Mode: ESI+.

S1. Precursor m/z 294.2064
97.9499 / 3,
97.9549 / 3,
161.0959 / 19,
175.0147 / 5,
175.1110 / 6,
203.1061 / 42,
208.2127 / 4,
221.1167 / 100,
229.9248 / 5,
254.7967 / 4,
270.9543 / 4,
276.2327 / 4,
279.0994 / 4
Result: Ranked ion formulas (unconfirmed): C17H28NO3+, score 0.71. The first would be C17H27NO3 as [M+H]+. Under C17H28NO3+: assigned ions: 221.1167 C13H17O3+, 175.1110 C12H15O+, 161.0959 C11H13O+. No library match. It comes off at 10.4 min.

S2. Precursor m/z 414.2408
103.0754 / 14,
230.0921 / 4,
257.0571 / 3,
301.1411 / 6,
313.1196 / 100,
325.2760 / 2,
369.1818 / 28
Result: Losses from the precursor: C2H7N to 369.1818. Small ions: 103.0754 C5H11O2+. No confident formula. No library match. It comes off at 9.4 min.

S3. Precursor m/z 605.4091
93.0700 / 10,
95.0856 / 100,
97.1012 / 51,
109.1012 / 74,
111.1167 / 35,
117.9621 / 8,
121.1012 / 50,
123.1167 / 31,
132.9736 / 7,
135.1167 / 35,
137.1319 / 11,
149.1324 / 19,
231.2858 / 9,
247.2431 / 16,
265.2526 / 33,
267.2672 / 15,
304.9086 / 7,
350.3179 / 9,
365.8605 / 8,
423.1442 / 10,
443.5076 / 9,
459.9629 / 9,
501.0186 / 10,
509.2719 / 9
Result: Ranked ion formulas (unconfirmed): C32H61O8S+, score 0.58. The first would be C32H60O8S as [M+H]+. Under C32H61O8S+: peaks explained: 267.2672 C18H35O+, 265.2526 C18H33O+, 247.2431 C18H31+, 149.1324 C11H17+, 137.1319 C10H17+, 135.1167 C10H15+, 123.1167 C9H15+, 121.1012 C9H13+, 111.1167 C8H15+, 109.1012 C8H13+, 97.1012 C7H13+, 95.0856 C7H11+, 93.0700 C7H9+. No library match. It comes off at 10.7 min.

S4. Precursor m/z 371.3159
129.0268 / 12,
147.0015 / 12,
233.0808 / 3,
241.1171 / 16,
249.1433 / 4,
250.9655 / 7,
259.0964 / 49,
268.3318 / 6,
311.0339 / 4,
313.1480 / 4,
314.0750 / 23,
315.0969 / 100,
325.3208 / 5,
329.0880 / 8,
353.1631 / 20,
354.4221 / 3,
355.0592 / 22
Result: Ion formula probably C22H43O4+. A better scan would help confirm this. Much of the strong signal is not assigned to this ion. It comes off at 9.6 min.

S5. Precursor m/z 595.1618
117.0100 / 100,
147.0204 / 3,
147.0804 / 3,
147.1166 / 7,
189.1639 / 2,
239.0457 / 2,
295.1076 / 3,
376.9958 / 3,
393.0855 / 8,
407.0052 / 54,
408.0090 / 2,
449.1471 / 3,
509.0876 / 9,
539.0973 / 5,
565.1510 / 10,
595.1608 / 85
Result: Losses from the precursor: CH2O to 565.1510. Small ions: 147.1166 C11H15+. No confident formula. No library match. It comes off at 9.8 min.

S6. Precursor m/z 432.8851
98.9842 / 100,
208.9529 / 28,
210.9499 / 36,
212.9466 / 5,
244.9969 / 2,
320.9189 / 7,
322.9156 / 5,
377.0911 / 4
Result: Reads as inorganic or metal-containing ion. It comes off at 10.0 min.

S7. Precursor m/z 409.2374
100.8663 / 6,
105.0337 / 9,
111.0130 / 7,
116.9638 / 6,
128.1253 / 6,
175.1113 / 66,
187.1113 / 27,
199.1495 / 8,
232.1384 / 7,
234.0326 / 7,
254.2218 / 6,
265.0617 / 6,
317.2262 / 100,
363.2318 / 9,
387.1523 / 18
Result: Ion formula probably C26H33O4+. It comes off at 10.3 min.
Structure candidates for C26H32O4 [M+H]+, most likely first: CC(C)Cc1ccc(C2(C(=O)O)CCC(C(=O)O)c3ccc(CC(C)C)cc32)cc1 (0.13); something else (0.87)
Peaks: 105.0337: C7H5O+; 175.1113: C12H15O+; 187.1113: C13H15O+; 317.2262: C24H29+ (loss of C2H4O4); 363.2318: C25H31O2+ (loss of CH2O2)

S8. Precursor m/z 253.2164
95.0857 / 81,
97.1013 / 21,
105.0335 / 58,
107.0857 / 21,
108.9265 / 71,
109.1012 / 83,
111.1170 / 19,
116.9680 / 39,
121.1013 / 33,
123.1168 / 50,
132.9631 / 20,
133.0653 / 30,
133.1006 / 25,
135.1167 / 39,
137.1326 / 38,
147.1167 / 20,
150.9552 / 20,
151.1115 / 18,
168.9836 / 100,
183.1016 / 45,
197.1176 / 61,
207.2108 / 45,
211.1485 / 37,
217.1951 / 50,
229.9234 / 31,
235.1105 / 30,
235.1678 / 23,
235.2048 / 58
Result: Composition C16H29O2+; not identified further. It comes off at 9.4 min.
Peaks: 95.0857: C7H11+; 97.1013: C7H13+; 107.0857: C8H11+; 109.1012: C8H13+; 111.1170: C8H15+; 121.1013: C9H13+; 123.1168: C9H15+; 133.1006: C10H13+; 135.1167: C10H15+; 137.1326: C10H17+; 151.1115: C10H15O+; 207.2108: C15H27+ (loss of CH2O2); 217.1951: C16H25+ (loss of 2 H2O); 235.2048: C16H27O+ (loss of H2O)

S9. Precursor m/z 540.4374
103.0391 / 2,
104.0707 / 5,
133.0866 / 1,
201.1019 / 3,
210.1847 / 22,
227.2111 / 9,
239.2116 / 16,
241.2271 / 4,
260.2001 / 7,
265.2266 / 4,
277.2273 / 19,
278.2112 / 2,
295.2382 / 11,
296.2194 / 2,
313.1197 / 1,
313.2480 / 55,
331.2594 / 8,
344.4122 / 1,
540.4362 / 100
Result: Small ions: 104.0707 C4H10NO2+. Ranked ion formulas (unconfirmed): C30H58N3O5+, score 0.27. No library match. It comes off at 9.5 min.

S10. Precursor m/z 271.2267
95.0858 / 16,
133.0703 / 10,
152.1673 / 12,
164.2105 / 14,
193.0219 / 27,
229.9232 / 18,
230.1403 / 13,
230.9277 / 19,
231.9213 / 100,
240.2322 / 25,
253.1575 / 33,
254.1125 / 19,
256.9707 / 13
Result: Ion formula probably C16H31O3+. This ion alone may not settle the call. It comes off at 10.0 min.

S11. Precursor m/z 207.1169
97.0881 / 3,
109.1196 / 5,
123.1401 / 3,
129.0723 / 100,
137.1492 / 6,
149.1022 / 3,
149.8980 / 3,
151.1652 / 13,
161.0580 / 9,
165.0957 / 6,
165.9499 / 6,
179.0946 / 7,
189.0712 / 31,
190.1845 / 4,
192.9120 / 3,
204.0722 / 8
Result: Composition C16H15+; not identified further. A better scan would help confirm this. Much of the strong signal is not assigned to this ion. It comes off at 10.3 min.

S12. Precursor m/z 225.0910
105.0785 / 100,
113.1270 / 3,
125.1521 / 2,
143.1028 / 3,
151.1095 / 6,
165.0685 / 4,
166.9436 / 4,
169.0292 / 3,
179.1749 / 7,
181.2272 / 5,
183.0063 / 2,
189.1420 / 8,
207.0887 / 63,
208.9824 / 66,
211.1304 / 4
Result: Composition C15H13O2+; not identified further. A better scan would help confirm this. Much of the strong signal is not assigned to this ion. It comes off at 9.4 min.

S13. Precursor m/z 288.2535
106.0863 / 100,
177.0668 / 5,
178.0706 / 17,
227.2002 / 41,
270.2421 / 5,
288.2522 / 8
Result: Likely Lauryl diethanolamide, CCCCCCCCCCCC(=O)N(CCO)CCO or a close isomer (C16H33NO3, [M+H]+). Class: Fatty Acyls. It comes off at 10.4 min.
Structure candidates for C16H33NO3 [M+H]+, most likely first: Lauryl diethanolamide, CCCCCCCCCCCC(=O)N(CCO)CCO (0.43); something else (0.57)
Peaks: 106.0863: C4H12NO2+; 227.2002: C14H27O2+ (loss of C2H7NO); 270.2421: C16H32NO2+ (loss of H2O); 288.2522: precursor

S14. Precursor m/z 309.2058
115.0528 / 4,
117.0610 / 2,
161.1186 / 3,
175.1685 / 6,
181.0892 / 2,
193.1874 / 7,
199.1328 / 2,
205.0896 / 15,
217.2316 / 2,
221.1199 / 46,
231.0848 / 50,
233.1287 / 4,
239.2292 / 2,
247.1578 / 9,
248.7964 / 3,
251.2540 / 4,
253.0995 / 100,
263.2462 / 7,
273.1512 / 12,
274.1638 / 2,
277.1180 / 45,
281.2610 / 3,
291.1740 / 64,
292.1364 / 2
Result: Composition C18H29O4+; not identified further. A better scan would help confirm this. Much of the strong signal is not assigned to this ion. It comes off at 10.2 min.

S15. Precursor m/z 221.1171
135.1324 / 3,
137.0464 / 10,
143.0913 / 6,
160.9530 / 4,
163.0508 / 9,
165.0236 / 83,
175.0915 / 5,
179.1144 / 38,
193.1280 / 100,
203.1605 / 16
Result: Composition C13H17O3+; not identified further. A better scan would help confirm this. Much of the strong signal is not assigned to this ion. It comes off at 9.8 min.

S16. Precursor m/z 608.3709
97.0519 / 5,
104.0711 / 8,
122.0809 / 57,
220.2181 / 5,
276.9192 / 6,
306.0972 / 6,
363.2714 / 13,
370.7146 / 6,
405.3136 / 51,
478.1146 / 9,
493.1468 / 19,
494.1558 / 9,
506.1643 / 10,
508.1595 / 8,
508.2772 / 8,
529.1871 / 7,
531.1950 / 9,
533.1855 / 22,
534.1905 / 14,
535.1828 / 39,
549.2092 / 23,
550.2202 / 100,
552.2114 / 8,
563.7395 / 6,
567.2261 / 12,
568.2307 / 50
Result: Small ions: 122.0809 C4H12NO3+, 104.0711 C4H10NO2+. No confident formula. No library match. It comes off at 11.3 min.

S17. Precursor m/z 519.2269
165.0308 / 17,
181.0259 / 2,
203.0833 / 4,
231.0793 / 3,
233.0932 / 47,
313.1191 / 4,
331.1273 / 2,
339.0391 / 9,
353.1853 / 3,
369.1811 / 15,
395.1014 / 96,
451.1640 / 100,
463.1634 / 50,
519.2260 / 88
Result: Ion formula probably C24H41O8P2+. It comes off at 9.7 min.
Structure candidates for C24H40O8P2 [M+H]+, most likely first: CC1(C)COP(=O)(Oc2cc(C(C)(C)C)c(OP3(=O)OCC(C)(C)CO3)cc2C(C)(C)C)OC1 (in silico) (0.15); something else (0.85)
Peaks: 165.0308: C5H10O4P+; 233.0932: C10H18O4P+; 339.0391: C11H17O8P2+; 369.1811: C19H30O5P+; 395.1014: C15H25O8P2+; 451.1640: C19H33O8P2+ (loss of C5H8); 463.1634: C20H33O8P2+ (loss of C4H8); 519.2260: precursor

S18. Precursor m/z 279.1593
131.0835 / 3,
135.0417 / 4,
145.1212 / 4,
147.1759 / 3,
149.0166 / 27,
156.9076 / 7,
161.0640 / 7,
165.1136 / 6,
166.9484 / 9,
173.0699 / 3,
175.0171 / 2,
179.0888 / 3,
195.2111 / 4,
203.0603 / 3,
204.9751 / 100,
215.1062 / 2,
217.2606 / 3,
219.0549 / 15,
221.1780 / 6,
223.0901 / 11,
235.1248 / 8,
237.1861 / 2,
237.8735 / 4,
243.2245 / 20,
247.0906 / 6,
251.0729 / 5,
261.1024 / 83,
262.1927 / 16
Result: Composition C16H23O4+; not identified further. A better scan would help confirm this. Much of the strong signal is not assigned to this ion. It comes off at 10.3 min.

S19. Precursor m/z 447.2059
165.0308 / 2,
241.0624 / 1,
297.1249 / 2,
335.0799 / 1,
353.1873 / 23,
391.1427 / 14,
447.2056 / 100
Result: Losses from the precursor: C4H8 to 391.1427. Ranked ion formulas (unconfirmed): C21H37O6P2+, score 0.39. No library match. It comes off at 9.8 min.

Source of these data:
Sample origin: Homo sapiens
Mass spectrometer: LTQ Orbitrap Velos
This injection: method: lipidomics LC-MS/MS, positive mode, C18 column, LTQ Orbitrap Velos; treatment: mock infection; time: 12 h; extract: MPLEx chloroform/methanol, organic phase (lipids); material: cultured lung cells, lipid extract; strain: Calu-3
Dataset: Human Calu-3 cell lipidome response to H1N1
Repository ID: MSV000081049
